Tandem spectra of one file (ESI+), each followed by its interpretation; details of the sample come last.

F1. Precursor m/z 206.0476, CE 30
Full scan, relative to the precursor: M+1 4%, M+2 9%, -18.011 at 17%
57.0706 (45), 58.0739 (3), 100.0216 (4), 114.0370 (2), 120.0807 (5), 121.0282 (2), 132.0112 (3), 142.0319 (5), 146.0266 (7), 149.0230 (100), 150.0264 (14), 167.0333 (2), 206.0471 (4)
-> Best ion formula, uncertain: C7H12NO4S+. This spectrum alone may not be enough to confirm it. Some main peaks are unassigned, so the spectrum may be mixed. RT = 357 s

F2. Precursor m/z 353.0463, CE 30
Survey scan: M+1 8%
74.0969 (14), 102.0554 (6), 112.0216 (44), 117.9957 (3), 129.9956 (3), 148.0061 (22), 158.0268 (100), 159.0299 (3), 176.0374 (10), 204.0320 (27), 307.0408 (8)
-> Likely formula C11H16N2O7S2 ([M+H]+, ion C11H17N2O7S2+). Confidence 0.84. RT = 316 s

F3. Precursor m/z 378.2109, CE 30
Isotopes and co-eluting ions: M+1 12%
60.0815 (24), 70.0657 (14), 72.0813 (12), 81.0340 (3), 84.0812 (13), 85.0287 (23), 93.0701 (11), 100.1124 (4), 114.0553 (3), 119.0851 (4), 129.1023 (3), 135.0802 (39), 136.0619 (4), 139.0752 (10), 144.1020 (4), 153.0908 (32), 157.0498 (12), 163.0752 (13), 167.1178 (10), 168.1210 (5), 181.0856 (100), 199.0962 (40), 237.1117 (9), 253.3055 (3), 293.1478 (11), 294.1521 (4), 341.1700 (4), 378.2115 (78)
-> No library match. Formula candidates: C17H32NO8+ 0.73. By mass alone: 157.0498 C7H9O4+, 93.0701 C7H9+, 85.0287 C4H5O2+, 84.0812 C5H10N+, 72.0813 C4H10N+, 70.0657 C4H8N+, 60.0815 C3H10N+. Possible markers: 85.0287 (the acylcarnitine marker). RT = 342 s

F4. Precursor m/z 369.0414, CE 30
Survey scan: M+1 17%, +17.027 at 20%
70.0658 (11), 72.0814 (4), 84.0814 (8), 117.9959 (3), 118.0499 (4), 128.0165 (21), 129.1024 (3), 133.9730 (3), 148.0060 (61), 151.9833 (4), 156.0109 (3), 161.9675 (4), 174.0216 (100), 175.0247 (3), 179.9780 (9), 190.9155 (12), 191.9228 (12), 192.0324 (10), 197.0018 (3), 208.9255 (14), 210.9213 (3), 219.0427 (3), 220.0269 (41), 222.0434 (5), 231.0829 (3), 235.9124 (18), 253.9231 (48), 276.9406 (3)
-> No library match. No confident formula. By mass alone: 84.0814 C5H10N+, 70.0658 C4H8N+. RT = 331 s

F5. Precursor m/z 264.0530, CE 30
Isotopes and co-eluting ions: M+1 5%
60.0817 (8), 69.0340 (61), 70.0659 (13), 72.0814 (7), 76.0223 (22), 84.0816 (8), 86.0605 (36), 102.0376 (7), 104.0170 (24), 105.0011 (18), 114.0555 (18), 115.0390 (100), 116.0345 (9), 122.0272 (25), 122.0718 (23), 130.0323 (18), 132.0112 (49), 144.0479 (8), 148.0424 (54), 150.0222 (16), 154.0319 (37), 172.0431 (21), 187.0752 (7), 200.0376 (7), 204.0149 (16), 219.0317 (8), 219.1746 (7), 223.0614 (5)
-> Best ion formula, uncertain: C9H14NO6S+. Confidence 0.54. RT = 359 s

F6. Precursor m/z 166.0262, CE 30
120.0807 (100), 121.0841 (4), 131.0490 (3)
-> Best ion formula, uncertain: C6H9KNO2+. Another ion of the same compound would help confirm this. Some main peaks are unassigned, so the spectrum may be mixed. The spectrum may be mixed. RT = 349 s

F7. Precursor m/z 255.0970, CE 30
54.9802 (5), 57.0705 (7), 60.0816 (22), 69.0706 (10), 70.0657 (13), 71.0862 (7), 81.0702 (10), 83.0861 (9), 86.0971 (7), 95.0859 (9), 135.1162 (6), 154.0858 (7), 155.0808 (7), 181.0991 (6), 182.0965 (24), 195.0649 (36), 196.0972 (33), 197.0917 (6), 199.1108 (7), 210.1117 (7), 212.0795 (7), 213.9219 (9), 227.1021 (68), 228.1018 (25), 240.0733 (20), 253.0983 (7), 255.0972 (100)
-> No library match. Formula candidates: C11H15N2O5+ 0.35. Neutral losses: CO to 227.1021. By mass alone: 95.0859 C7H11+, 86.0971 C5H12N+, 83.0861 C6H11+, 81.0702 C6H9+, 71.0862 C5H11+, 70.0657 C4H8N+, 69.0706 C5H9+, 57.0705 C4H9+. Possible markers: 70.0657 (proline immonium). RT = 331 s

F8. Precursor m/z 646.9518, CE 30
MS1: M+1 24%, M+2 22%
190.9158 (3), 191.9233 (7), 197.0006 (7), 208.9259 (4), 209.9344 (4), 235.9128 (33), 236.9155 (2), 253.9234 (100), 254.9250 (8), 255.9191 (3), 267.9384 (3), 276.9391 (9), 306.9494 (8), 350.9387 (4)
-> Reads as inorganic or metal-containing ion. Confidence 0.65. RT = 334 s

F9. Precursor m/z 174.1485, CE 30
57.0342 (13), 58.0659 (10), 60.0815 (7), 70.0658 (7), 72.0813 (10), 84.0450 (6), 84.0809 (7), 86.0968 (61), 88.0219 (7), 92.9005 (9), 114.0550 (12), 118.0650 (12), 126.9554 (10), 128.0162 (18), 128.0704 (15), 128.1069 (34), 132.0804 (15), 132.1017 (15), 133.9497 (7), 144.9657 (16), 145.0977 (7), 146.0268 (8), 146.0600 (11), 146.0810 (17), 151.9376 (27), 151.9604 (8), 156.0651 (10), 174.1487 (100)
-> The ion is C9H20NO2+. The spectrum may be mixed. RT = 320 s

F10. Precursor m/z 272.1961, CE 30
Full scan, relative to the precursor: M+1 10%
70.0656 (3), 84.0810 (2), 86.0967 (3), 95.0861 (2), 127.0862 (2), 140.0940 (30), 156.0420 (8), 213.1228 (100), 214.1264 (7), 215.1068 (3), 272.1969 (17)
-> Best ion formula, uncertain: C13H26N3O3+. This spectrum alone may not be enough to confirm it. Confidence 0.56. RT = 310 s

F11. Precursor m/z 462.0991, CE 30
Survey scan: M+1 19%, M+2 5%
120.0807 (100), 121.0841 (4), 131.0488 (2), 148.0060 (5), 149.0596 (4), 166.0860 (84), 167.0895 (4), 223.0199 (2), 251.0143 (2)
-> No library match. Formula candidates: C17H24N3O8S2+ 0.75. If right, neutral C17H23N3O8S2, [M+H]+. By mass alone: 120.0807 C8H10N+. Possible markers: 120.0807 (phenylalanine immonium). RT = 343 s

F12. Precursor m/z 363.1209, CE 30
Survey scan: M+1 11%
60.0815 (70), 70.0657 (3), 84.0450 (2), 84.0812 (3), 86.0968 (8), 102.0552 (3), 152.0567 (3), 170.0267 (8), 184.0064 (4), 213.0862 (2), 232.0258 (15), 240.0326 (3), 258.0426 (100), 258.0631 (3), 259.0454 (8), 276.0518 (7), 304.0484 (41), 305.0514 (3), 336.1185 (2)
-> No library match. No confident formula. Neutral losses: C3H9N to 304.0484. By mass alone: 86.0968 C5H12N+, 60.0815 C3H10N+. RT = 320 s

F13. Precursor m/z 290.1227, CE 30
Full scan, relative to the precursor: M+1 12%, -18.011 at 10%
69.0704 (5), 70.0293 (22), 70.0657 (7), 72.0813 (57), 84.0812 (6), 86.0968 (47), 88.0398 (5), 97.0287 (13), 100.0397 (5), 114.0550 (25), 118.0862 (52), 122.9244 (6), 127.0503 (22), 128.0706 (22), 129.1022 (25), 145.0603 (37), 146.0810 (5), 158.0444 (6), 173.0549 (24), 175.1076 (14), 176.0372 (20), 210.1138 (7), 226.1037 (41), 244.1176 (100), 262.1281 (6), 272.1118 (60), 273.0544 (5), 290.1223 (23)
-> Likely formula C12H19NO7 ([M+H]+, ion C12H20NO7+). Confidence 0.81. RT = 316 s

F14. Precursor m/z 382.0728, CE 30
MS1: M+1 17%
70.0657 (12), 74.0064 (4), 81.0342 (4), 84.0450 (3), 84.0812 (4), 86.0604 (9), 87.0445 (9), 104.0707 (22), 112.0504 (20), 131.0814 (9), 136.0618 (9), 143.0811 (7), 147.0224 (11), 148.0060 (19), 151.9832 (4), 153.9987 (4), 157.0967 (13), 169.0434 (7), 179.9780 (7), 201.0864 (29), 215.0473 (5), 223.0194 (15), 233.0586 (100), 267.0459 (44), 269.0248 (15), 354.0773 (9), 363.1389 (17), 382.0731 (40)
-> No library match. No confident formula. By mass alone: 143.0811 C6H11N2O2+, 136.0618 C5H6N5+, 131.0814 C5H11N2O2+, 112.0504 C4H6N3O+, 104.0707 C4H10NO2+, 87.0445 C4H7O2+, 86.0604 C4H8NO+, 70.0657 C4H8N+. RT = 321 s

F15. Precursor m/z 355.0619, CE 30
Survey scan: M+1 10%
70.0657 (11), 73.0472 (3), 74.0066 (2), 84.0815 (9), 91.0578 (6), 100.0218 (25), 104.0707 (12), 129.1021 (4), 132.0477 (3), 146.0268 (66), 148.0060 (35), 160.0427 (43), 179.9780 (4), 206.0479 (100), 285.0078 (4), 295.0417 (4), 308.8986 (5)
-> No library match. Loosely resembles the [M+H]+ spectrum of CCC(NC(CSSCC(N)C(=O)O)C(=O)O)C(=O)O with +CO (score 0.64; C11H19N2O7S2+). Formula candidates: C11H19N2O7S2+ 0.62. If right, neutral C11H18N2O7S2, [M+H]+. By mass alone: 104.0707 C4H10NO2+, 84.0815 C5H10N+, 70.0657 C4H8N+. RT = 324 s

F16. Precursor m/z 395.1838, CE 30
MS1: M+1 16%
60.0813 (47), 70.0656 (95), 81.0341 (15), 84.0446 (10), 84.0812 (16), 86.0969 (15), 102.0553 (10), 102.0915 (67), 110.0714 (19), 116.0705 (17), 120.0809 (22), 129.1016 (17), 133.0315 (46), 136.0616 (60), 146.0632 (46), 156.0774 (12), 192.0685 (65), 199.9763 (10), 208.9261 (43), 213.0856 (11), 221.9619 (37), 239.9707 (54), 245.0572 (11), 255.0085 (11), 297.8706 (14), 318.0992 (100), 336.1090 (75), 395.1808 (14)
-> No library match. No confident formula. By mass alone: 120.0809 C8H10N+, 116.0705 C5H10NO2+, 110.0714 C5H8N3+, 102.0915 C5H12NO+, 86.0969 C5H12N+, 84.0812 C5H10N+, 70.0656 C4H8N+, 60.0813 C3H10N+. Possible markers: 120.0809 (phenylalanine immonium), 110.0714 (histidine immonium), 86.0969 (leucine or isoleucine immonium). RT = 340 s

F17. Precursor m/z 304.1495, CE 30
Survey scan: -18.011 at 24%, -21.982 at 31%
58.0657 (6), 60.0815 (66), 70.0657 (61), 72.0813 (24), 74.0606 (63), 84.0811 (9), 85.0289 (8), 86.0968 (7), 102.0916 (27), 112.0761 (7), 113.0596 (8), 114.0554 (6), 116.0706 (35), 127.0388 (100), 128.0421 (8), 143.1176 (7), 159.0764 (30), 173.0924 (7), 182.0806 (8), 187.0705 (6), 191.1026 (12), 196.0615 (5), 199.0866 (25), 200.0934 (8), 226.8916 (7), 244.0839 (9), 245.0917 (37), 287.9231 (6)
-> Best ion formula, uncertain: C12H22N3O6+. This spectrum alone may not be enough to confirm it. Confidence 0.69. RT = 335 s

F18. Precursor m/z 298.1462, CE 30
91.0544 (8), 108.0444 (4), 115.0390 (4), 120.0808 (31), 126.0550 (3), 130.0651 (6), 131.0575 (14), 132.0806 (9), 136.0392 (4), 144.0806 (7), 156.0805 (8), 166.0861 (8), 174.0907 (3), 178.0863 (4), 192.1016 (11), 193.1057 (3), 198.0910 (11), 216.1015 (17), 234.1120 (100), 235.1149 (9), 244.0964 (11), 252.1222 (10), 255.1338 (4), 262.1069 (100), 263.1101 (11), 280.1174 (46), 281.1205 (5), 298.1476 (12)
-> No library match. No confident formula. By mass alone: 132.0806 C9H10N+, 120.0808 C8H10N+, 91.0544 C7H7+. Possible markers: 120.0808 (phenylalanine immonium). The spectrum may be mixed. RT = 359 s

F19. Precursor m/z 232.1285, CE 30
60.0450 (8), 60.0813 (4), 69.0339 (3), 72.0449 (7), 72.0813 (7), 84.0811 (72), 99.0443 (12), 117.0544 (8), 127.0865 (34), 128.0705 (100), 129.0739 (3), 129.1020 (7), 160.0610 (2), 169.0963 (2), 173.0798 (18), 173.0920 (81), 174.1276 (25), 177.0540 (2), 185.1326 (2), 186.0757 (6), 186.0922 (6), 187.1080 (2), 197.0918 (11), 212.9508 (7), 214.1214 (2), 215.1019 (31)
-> Tentatively N-acetylhomocitrulline, CC(=O)NC(CCCCNC(N)=O)C(=O)O (C9H17N3O4, [M+H]+). Likely class: Carboxylic acids and derivatives. Confidence 0.56. The spectrum may be mixed. RT = 315 s.
Chance of each structure for C9H17N3O4 [M+H]+: N-acetylhomocitrulline, CC(=O)NC(CCCCNC(N)=O)C(=O)O (56%); 6-acetamido-2-(carbamoylamino)hexanoic acid, CC(=O)NCCCCC(NC(N)=O)C(=O)O (4%); not listed (40%)

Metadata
Organism or sample type: Mus musculus
Mass spectrometer: Thermo Q Exactive Orbitrap
Sample: material: kidney; time: day 21 after surgery; treatment: unilateral ischemia-reperfusion (UIR); method: positive mode; strain: C57BL/6; surgery: UIR
Study: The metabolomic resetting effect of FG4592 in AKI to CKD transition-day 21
